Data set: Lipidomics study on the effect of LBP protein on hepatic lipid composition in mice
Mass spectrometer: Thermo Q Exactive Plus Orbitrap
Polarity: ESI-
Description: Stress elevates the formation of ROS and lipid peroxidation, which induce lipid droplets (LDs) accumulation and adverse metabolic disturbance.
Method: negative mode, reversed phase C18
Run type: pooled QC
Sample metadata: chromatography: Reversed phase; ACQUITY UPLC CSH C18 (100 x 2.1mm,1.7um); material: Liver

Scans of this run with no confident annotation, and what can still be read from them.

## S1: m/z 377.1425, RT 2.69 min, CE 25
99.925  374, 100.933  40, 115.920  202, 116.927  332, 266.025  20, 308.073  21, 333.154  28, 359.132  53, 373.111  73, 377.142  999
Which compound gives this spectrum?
Probably not a sample metabolite as such: iron adduct ion, FeC16H32NO3Cl-. Estimated probability 0.59.

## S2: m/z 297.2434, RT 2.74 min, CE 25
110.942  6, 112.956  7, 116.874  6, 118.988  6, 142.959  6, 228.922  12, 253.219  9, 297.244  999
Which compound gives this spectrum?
Ion formula C18H33O3-; adduct and structure open. A better scan would help confirm this.

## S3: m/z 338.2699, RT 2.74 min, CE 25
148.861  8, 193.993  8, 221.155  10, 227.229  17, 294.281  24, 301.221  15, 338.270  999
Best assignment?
Tentative composition C20H36NO3-.

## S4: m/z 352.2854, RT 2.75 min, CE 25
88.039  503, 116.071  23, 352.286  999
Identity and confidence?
Ion C21H38NO3-, likely [M-H]- of C21H39NO3; structure open.

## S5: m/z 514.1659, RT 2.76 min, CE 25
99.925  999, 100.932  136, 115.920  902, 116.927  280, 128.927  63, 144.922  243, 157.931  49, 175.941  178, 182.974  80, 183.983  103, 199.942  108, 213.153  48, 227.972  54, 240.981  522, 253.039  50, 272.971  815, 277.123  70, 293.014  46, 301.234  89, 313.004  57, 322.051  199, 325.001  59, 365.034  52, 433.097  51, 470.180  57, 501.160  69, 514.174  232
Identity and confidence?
Probably not a sample metabolite as such: iron adduct ion, FeC18H38N2O9S-. Estimated probability 0.54.

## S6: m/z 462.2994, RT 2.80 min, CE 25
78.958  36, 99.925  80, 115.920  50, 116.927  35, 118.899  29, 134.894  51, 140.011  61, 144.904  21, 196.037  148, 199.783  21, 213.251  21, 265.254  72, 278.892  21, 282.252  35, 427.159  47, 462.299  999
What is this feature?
Ion formula C23H45NO6P-; adduct and structure open.

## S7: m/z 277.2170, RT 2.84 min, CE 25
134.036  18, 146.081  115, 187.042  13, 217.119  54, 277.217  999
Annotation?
Tentative composition C18H29O2-. A better scan would help confirm this.

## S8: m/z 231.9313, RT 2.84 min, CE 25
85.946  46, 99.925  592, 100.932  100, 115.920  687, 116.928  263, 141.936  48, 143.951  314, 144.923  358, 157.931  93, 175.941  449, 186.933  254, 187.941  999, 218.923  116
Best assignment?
Likely inorganic or metal-containing ion. Estimated probability 0.80.

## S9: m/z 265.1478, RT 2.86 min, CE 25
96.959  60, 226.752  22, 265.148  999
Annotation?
Ion formula C12H25O4S-; adduct and structure open. A better scan would help confirm this.

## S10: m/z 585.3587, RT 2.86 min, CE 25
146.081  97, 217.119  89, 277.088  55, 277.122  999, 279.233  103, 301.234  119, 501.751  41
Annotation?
Tentative composition C30H53N2O7S-. Estimated probability 0.63.
Assigned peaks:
279.233 = C18H31O2-
217.119 = C9H17N2O4-
146.081 = C6H12NO3-

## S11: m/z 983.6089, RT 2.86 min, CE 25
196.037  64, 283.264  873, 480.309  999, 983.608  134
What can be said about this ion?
Tentative composition C46H94N2NaO14P2-. Another ion of the same compound would help confirm this. Estimated probability 0.85.
Assigned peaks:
983.608 = precursor
283.264 = C18H35O2-

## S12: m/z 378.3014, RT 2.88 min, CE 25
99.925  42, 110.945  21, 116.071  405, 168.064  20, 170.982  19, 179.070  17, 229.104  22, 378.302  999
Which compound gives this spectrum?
Tentatively the lipid FA 18:2 amide of valine (C23H41NO3, [M-H]-). Estimated probability 0.51.
Assigned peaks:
378.302 = precursor
116.071 = C5H10NO2-

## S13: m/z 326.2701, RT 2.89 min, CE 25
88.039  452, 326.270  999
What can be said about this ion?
Tentative composition C19H36NO3-.

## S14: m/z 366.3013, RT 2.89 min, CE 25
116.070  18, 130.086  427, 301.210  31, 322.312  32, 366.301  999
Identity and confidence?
Ion C22H40NO3-, likely [M-H]- of C22H41NO3; structure open. Likely class: Carboxylic acids and derivatives. A better scan would help confirm this. Estimated probability 0.83.
Assigned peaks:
366.301 = precursor
322.312 = C21H40NO- loss of CO2
130.086 = C6H12NO2-

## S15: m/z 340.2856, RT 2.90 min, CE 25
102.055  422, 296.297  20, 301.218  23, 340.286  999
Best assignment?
Tentative composition C20H38NO3-. Estimated probability 0.68.
Assigned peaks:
340.286 = precursor
102.055 = C4H8NO2-

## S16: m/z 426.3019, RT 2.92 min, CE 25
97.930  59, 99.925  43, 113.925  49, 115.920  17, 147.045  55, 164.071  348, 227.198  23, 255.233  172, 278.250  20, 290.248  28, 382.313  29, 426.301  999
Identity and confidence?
Tentatively the lipid FA 18:2 amide of phenylalanine (C27H41NO3, [M-H]-). Estimated probability 0.59.
Assigned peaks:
426.301 = precursor
290.248 = C19H32NO-
278.250 = C18H32NO-
255.233 = C16H31O2-
164.071 = C9H10NO2-
147.045 = C9H7O2-
